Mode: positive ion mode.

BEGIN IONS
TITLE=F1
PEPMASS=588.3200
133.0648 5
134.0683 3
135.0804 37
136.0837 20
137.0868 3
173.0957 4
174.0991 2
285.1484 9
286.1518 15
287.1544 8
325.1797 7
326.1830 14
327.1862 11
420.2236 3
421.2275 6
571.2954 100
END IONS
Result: Neutral losses: NH3 to 571.2954. Low-mass fragments fit 135.0804 C9H11O+. Observed at 804 s.

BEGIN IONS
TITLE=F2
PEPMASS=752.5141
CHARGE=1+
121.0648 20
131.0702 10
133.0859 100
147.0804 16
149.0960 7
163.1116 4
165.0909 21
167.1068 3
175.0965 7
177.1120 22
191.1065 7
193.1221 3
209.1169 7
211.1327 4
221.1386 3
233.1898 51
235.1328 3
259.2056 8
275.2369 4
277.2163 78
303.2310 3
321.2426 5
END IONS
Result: [M+NH4]+ of C38H70O13; a weak lead is CC(C)(C)CC(C)(C)c1ccc(OCCOCCOCCOCCOCCOCCOCCOCCOCCOCCOCCOCCO)cc1 or something close to it. (p = 0.51). Observed at 805 s.
Candidates for C38H70O13 [M+NH4]+, with the chance of each: CC(C)(C)CC(C)(C)c1ccc(OCCOCCOCCOCCOCCOCCOCCOCCOCCOCCOCCOCCO)cc1: 0.42; CCCCCCCCc1ccc(OCCOCCOCCOCCOCCOCCOCCOCCOCCOCCOCCOCCO)cc1: 0.17; something else: 0.41
Annotated peaks: 321.2426 C20H33O3+; 277.2163 C18H29O2+; 259.2056 C18H27O+; 233.1898 C16H25O+; 209.1169 C12H17O3+; 191.1065 C12H15O2+; 177.1120 C8H17O4+; 175.0965 C8H15O4+; 165.0909 C10H13O2+; 149.0960 C10H13O+; 147.0804 C10H11O+; 133.0859 C6H13O3+; 131.0702 C6H11O3+; 121.0648 C8H9O+

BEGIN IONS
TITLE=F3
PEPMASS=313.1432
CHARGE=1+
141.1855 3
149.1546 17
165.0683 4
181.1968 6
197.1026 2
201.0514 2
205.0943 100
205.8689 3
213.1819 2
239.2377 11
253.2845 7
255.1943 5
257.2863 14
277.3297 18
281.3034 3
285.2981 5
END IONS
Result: The ion is C19H21O4+. A better scan would help confirm this. Some main peaks are unassigned, so the spectrum may be mixed. Observed at 807 s.

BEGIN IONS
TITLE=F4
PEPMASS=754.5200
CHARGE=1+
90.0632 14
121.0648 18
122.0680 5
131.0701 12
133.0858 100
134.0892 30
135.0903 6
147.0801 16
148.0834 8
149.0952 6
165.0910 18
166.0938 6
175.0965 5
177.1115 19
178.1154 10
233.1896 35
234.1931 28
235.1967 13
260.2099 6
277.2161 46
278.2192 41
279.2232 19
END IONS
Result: Low-mass fragments fit 133.0858 C6H13O3+, 131.0701 C6H11O3+, 121.0648 C8H9O+. Often a marker: 133.0858 (polyethylene glycol unit); isomers are possible. Observed at 811 s.

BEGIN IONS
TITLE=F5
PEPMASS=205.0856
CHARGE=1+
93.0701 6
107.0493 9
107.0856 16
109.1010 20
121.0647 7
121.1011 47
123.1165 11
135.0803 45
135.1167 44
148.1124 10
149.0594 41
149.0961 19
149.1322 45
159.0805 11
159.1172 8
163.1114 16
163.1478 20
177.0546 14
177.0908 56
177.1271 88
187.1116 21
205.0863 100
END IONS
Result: The ion is C12H13O3+. Observed at 813 s.

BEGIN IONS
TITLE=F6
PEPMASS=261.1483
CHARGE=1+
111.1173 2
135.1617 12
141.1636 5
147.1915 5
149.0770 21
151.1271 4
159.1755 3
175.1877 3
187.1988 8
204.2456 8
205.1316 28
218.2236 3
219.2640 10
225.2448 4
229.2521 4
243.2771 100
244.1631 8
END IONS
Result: Ion formula probably C16H21O3+. Another ion of the same compound would help confirm this. Some main peaks are unassigned, so the spectrum may be mixed. Observed at 814 s.

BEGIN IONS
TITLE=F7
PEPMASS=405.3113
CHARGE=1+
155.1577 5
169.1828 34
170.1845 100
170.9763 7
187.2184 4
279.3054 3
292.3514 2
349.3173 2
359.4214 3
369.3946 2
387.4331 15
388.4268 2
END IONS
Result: Ion formula probably C24H41N2O3+. A better scan would help confirm this. Some main peaks are unassigned, so the spectrum may be mixed. Observed at 817 s.

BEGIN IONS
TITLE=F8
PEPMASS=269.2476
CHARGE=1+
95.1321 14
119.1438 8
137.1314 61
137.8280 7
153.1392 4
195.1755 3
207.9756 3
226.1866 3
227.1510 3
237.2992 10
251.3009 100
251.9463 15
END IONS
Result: The ion is C17H33O2+. A better scan would help confirm this. Some main peaks are unassigned, so the spectrum may be mixed. Observed at 823 s.

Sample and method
Sample origin: Homo sapiens
Mass spectrometer: LTQ Orbitrap Velos
Preparation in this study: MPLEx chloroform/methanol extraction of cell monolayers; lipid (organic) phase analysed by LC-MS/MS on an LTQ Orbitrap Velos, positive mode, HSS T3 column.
This injection: material: primary human airway epithelial cells; treatment: icMERS-CoV infection; time: 0 h; method: lipidomics LC-MS/MS positive mode, HSS T3 column, LTQ Orbitrap Velos
Study: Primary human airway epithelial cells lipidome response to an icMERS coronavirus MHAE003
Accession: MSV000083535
